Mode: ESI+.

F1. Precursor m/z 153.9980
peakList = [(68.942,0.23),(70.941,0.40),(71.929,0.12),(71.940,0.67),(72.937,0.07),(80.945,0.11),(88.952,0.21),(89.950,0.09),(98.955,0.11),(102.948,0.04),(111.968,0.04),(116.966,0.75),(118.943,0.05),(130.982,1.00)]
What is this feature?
Likely inorganic or metal-containing ion. It comes off at 18.8 min.

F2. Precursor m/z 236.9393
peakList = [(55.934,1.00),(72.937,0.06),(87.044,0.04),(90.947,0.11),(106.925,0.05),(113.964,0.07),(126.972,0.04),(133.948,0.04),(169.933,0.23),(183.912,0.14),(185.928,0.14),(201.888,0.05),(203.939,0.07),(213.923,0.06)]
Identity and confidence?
Likely inorganic or metal-containing ion. It comes off at 18.8 min.

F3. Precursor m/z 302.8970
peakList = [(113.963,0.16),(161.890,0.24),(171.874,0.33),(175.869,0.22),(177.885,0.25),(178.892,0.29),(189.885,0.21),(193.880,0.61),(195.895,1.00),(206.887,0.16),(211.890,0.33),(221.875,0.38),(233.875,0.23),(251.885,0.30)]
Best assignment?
Likely inorganic or metal-containing ion. It comes off at 18.8 min.

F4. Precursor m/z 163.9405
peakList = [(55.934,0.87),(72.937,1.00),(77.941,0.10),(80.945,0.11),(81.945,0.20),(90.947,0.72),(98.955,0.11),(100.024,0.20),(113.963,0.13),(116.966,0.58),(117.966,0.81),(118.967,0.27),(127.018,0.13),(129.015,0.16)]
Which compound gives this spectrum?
Likely inorganic or metal-containing ion. It comes off at 18.8 min.

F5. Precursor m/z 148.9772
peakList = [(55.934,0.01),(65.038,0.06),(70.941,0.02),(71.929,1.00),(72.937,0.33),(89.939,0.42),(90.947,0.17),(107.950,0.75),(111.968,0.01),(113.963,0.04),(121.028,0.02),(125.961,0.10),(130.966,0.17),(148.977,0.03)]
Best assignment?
Likely inorganic or metal-containing ion. It comes off at 18.8 min.

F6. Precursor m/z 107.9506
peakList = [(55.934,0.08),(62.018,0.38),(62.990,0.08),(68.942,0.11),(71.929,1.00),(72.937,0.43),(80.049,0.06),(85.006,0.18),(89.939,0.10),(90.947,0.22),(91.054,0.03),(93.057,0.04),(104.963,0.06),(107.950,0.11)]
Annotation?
Likely inorganic or metal-containing ion. It comes off at 18.8 min.

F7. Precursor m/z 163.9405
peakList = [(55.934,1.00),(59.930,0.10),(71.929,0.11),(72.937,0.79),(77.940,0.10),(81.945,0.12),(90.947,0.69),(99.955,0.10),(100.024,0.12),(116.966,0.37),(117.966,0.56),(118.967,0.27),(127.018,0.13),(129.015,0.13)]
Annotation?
Likely inorganic or metal-containing ion. It comes off at 18.9 min.

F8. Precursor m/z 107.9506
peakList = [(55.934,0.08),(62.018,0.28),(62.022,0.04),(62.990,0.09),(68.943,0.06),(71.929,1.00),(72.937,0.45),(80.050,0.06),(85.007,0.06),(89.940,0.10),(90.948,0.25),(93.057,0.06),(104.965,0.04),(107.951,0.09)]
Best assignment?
Likely inorganic or metal-containing ion. It comes off at 18.9 min.

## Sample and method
Run details: method: Orbitrap ID-X, LC-MS/MS; run type: blank
Project: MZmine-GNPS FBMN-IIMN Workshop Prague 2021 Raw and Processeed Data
